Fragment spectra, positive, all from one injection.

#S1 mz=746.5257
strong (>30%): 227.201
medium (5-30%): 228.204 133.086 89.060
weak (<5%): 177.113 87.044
[M+NH4]+ of C36H72O14; probably CCCCCCCCCCCC(=O)OCCOCCOCCOCCOCCOCCOCCOCCOCCOCCOCCOCCO or a near isomer. Likely class: Fatty Acyls. Confidence 0.71. Retention 6.7 min.
Candidates for C36H72O14 [M+NH4]+, with the chance of each: CCCCCCCCCCCC(=O)OCCOCCOCCOCCOCCOCCOCCOCCOCCOCCOCCOCCO (0.71) | none of these (0.29)

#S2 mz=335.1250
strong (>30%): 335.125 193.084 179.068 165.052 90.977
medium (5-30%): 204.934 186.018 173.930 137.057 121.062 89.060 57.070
Best ion formula, uncertain: C19H20NaO4+. Another ion of the same compound would help confirm this. Confidence 0.70. Retention 6.7 min.

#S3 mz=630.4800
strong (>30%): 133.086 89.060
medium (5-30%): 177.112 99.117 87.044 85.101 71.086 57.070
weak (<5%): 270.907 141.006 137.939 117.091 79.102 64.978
Tentatively CCCCCCCCCCCOCCOCCOCCOCCOCCOCCOCCOCCOCCOCCO or a related isomer (C31H64O11, [M+NH4]+). Confidence 0.60. Retention 6.7 min.
Candidates for C31H64O11 [M+NH4]+, with the chance of each: CCCCCCCCCCCOCCOCCOCCOCCOCCOCCOCCOCCOCCOCCO (0.60) | none of these (0.40)

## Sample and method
MS platform: Q Exactive
Study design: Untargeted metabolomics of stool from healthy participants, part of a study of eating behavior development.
Sample: method: C18 RP-UHPLC, Q Exactive, positive mode; run type: standard
Data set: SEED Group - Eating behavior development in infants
Tags: Metabolomics
